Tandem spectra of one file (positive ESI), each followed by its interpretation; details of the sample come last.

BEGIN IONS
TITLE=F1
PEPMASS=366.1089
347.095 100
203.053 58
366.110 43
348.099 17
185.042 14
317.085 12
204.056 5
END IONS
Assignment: Candidate ion formulas, none certain: C16H20N3O5S+ 0.11. Retention 0.3 min.

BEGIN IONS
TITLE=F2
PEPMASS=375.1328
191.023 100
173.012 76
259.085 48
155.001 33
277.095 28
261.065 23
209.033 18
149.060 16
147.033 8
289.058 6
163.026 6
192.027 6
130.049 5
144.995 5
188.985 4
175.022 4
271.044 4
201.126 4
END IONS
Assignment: Reads as metal adduct ion. Confidence 0.55. Retention 0.5 min.

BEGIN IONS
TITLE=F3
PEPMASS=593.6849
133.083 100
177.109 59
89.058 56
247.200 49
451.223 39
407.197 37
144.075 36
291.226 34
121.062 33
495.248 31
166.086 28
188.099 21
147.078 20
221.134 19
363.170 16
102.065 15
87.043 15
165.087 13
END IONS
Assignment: Fragments with one fitting formula: 87.043 C4H7O2+. Retention 6.9 min.

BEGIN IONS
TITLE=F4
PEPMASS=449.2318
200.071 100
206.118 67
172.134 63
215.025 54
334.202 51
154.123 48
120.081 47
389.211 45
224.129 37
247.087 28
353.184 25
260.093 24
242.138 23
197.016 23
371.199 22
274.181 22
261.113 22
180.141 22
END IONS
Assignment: Mass differences fit C2H4O2 to 389.211. Candidate ion formulas, none certain: C20H37N2O7S+ 0.32. Retention 4.5 min.

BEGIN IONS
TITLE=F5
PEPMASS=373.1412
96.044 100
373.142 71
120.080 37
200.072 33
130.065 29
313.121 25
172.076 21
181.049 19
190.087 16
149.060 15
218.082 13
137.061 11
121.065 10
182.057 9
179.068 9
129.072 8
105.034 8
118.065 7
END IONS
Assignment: Mass differences fit C2H4O2 to 313.121. Candidate ion formulas, none certain: C19H21N2O6+ 0.33. Retention 3.3 min.

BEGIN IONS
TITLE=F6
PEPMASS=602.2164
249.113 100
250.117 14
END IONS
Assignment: Tentative composition C29H33N5NaO8+. This ion alone may not settle the call. Confidence 0.80. Retention 3.2 min.

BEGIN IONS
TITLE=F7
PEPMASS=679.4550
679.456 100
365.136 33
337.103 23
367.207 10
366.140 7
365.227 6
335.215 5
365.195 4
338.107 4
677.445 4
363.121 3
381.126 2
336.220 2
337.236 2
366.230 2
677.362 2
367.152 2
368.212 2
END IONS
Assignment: Candidate ion formulas, none certain: C35H68O10P+ 0.15. Retention 6.0 min.

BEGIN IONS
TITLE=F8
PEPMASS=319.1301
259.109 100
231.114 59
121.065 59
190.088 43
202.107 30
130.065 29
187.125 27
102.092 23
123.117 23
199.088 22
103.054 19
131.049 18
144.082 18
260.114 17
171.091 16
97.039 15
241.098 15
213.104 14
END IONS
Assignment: Mass differences fit C2H4O2 to 259.109, C5H7NO3 to 190.088. Candidate ion formulas, none certain: C16H19N2O5+ 0.68. Top candidate: [M+H]+ of C16H18N2O5. Assuming C16H19N2O5+: main product ions: 259.109 C14H15N2O3+, 241.098 C14H13N2O2+, 231.114 C13H15N2O2+, 213.104 C13H13N2O+, 199.088 C12H11N2O+, 190.088 C11H12NO2+, 187.125 C12H15N2+, 171.091 C11H11N2+, 144.082 C10H10N+, 131.049 C9H7O+, 130.065 C9H8N+, 123.117 C9H15+, 121.065 C8H9O+, 103.054 C8H7+, 102.092 C5H12NO+, 97.039 C4H5N2O+. Retention 2.8 min.

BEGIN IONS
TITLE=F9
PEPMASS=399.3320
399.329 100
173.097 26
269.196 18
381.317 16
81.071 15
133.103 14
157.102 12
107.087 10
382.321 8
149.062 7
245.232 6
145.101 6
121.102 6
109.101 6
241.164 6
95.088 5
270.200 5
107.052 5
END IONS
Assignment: Fragments with one fitting formula: 121.102 C9H13+, 107.087 C8H11+, 81.071 C6H9+. Retention 8.2 min.

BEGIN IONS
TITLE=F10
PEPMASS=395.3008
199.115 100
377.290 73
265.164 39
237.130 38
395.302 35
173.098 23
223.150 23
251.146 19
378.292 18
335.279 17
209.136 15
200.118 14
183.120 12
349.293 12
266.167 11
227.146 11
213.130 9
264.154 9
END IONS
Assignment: Mass differences fit H2O to 377.290, CH2O2 to 349.293, C2H4O2 to 335.279. Retention 8.1 min.

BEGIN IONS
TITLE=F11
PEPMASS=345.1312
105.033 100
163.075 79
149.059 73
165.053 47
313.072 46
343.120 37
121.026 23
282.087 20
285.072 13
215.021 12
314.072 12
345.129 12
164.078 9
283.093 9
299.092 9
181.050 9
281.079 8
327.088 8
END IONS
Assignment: Tentative composition C19H21O6+. A better scan would help confirm this. Confidence 0.73. Retention 5.3 min.
Fragment ions: 105.033 C7H5O+; 121.026 C7H5O2+; 149.059 C9H9O2+; 163.075 C10H11O2+; 165.053 C9H9O3+; 181.050 C9H9O4+; 281.079 C17H13O4+ (C2H8O2 lost); 299.092 C17H15O5+ (C2H6O lost); 345.129 C19H21O6+ precursor

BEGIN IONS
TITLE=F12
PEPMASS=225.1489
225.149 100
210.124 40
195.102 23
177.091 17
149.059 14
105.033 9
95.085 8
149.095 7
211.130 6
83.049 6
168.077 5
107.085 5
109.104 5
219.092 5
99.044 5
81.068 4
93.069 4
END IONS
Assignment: Likely formula C13H20O3 ([M+H]+, ion C13H21O3+). A better scan would help confirm this. Confidence 0.91. Retention 5.0 min.
Fragment ions: 81.068 C6H9+; 83.049 C5H7O+; 93.069 C7H9+; 95.085 C7H11+; 99.044 C5H7O2+; 105.033 C7H5O+; 107.085 C8H11+; 149.095 C10H13O+ (C3H8O2 lost); 177.091 C11H13O2+ (C2H8O lost); 195.102 C11H15O3+ (C2H6 lost); 225.149 C13H21O3+ precursor

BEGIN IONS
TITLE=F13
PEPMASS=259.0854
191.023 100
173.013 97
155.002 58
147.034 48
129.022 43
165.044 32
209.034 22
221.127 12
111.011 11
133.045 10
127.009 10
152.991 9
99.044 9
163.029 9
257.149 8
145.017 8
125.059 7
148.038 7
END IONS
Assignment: Mass differences fit C5H8 to 191.023. Candidate ion formulas, none certain: C9H15N4O3S+ 0.14. Retention 0.5 min.

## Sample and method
Organism: Homo sapiens
Acquired on: maXis
Preparation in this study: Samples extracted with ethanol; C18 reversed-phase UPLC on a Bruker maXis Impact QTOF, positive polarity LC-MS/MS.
Method: C18 RP-UPLC maXis Impact positive mode
Clinical group: healthy late preterm infant
Material: feces
